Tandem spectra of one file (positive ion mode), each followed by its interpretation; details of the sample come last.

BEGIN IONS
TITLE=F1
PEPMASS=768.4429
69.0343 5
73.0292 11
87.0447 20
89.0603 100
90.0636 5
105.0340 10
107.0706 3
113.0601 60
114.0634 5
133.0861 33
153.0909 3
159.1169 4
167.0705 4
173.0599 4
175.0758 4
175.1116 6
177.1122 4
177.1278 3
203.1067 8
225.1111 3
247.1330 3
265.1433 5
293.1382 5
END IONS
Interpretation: Small ions: 113.0601 C6H9O2+, 89.0603 C4H9O2+, 87.0447 C4H7O2+, 73.0292 C3H5O2+. Formula: undetermined. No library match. RT 755 s.

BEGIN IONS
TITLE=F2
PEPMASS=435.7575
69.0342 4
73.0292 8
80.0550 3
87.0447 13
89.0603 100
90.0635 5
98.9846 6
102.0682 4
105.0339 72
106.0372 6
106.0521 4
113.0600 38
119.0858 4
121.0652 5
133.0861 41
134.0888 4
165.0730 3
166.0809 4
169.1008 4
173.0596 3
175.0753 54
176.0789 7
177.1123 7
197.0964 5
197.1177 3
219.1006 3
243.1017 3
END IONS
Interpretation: Small ions: 113.0600 C6H9O2+, 89.0603 C4H9O2+, 87.0447 C4H7O2+, 73.0292 C3H5O2+. Formula: undetermined. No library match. RT 754 s.

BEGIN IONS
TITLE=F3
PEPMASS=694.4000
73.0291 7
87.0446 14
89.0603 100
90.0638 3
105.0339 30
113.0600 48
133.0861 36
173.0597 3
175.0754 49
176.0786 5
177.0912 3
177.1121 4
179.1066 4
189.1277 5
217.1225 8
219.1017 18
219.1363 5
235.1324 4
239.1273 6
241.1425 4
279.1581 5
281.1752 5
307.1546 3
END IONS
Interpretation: Small ions: 113.0600 C6H9O2+, 89.0603 C4H9O2+, 87.0446 C4H7O2+, 73.0291 C3H5O2+. Formula: undetermined. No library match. RT 756 s.

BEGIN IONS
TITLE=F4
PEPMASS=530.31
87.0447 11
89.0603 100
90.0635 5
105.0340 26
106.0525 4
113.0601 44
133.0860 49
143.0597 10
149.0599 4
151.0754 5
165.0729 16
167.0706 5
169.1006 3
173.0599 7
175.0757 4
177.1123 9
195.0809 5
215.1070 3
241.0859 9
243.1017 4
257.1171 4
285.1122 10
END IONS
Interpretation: Small ions: 113.0601 C6H9O2+, 89.0603 C4H9O2+, 87.0447 C4H7O2+. Formula: undetermined. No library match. RT 752 s.

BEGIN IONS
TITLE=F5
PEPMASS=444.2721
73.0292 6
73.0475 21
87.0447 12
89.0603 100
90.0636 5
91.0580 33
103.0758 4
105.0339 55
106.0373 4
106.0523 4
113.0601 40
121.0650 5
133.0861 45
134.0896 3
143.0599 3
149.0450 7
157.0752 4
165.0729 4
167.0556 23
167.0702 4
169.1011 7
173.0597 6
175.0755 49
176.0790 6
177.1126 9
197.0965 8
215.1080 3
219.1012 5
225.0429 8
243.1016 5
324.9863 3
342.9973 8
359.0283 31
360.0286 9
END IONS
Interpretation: Small ions: 113.0601 C6H9O2+, 89.0603 C4H9O2+, 87.0447 C4H7O2+, 73.0292 C3H5O2+. Formula: undetermined. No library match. RT 755 s.

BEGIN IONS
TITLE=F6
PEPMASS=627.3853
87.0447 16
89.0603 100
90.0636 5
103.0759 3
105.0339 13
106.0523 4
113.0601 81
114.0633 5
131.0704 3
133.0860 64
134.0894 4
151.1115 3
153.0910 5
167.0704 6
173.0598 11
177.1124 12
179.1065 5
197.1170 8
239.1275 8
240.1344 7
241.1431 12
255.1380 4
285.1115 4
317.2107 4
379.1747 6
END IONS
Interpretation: Small ions: 113.0601 C6H9O2+, 89.0603 C4H9O2+, 87.0447 C4H7O2+. Formula: undetermined. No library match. RT 753 s.

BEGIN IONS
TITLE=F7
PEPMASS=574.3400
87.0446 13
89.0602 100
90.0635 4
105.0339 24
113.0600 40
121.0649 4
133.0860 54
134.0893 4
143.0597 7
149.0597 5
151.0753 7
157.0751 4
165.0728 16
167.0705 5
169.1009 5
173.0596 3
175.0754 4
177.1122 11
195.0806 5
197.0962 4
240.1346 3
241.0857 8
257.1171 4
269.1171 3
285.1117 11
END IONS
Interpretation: Small ions: 113.0600 C6H9O2+, 89.0602 C4H9O2+, 87.0446 C4H7O2+. Formula: undetermined. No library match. RT 749 s.

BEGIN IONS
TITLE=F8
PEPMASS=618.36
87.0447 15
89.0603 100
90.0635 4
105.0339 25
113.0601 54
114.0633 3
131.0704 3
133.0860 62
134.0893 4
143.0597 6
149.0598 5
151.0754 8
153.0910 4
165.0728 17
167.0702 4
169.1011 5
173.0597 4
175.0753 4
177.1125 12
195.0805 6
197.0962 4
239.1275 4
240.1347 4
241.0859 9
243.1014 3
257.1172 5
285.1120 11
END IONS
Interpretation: Small ions: 113.0601 C6H9O2+, 89.0603 C4H9O2+, 87.0447 C4H7O2+. Formula: undetermined. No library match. RT 755 s.

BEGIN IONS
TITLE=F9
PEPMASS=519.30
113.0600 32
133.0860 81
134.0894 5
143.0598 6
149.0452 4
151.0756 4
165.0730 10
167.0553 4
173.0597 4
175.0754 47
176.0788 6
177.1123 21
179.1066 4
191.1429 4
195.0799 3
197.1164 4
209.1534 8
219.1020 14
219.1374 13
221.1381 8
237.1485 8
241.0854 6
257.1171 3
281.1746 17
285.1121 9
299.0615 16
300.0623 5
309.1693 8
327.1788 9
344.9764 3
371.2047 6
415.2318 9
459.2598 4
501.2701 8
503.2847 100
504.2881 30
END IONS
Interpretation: Small ions: 113.0600 C6H9O2+. Formula: undetermined. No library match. RT 749 s.

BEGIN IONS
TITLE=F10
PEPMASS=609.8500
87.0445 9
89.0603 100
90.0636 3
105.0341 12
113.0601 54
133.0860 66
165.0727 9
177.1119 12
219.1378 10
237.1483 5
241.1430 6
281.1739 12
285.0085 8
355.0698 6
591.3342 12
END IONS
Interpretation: Small ions: 113.0601 C6H9O2+, 89.0603 C4H9O2+, 87.0445 C4H7O2+. Formula: undetermined. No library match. RT 754 s.

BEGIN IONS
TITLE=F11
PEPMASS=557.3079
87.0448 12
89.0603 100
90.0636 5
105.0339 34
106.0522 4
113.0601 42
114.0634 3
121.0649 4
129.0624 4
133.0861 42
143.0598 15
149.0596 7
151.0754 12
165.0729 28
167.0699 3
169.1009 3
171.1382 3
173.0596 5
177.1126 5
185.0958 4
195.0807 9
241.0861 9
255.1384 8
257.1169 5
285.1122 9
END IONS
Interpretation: Small ions: 113.0601 C6H9O2+, 89.0603 C4H9O2+, 87.0448 C4H7O2+. Formula: undetermined. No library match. RT 754 s.

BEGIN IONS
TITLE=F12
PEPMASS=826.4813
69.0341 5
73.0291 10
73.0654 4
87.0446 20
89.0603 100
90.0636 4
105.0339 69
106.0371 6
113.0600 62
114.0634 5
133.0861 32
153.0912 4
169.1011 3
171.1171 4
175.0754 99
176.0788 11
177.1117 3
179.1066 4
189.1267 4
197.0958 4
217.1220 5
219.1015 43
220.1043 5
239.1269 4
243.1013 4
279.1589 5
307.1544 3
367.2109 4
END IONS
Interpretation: Small ions: 113.0600 C6H9O2+, 89.0603 C4H9O2+, 87.0446 C4H7O2+, 73.0291 C3H5O2+. Formula: undetermined. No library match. RT 752 s.

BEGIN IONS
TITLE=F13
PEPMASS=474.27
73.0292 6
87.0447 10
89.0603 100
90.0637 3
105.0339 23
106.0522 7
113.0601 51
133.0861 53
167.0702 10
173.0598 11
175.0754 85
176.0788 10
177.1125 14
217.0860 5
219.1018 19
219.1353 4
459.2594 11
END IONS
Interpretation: Small ions: 113.0601 C6H9O2+, 89.0603 C4H9O2+, 87.0447 C4H7O2+, 73.0292 C3H5O2+. Formula: undetermined. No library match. RT 750 s.

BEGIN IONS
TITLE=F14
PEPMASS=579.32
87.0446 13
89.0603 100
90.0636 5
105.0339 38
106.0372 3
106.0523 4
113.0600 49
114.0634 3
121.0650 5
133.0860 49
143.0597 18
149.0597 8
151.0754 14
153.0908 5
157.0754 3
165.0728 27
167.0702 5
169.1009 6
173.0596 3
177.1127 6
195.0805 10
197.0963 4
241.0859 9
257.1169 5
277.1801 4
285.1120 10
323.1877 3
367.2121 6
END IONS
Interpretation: Small ions: 113.0600 C6H9O2+, 89.0603 C4H9O2+, 87.0446 C4H7O2+. Formula: undetermined. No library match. RT 753 s.

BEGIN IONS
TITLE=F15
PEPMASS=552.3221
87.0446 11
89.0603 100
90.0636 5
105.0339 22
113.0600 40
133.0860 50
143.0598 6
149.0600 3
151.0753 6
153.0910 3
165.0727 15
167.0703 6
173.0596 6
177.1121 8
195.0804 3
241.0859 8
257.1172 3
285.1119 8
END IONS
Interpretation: Small ions: 113.0600 C6H9O2+, 89.0603 C4H9O2+, 87.0446 C4H7O2+. Formula: undetermined. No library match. RT 754 s.

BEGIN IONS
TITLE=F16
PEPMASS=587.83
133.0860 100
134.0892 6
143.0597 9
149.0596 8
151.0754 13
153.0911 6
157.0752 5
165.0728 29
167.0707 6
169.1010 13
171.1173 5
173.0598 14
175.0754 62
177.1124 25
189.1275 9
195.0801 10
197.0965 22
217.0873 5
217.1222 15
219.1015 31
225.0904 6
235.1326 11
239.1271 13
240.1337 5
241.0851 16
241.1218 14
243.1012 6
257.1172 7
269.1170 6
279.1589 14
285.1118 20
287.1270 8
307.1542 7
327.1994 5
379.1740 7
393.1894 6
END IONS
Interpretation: Small ions: 171.1173 C13H15+. Formula: undetermined. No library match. RT 751 s.

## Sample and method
Sample origin: Theonella swinhoei
Mass spectrometer: Q Exactive
Preparation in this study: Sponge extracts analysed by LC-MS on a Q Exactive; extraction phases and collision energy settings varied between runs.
Study: Theonella swinhoei (white chemotype)
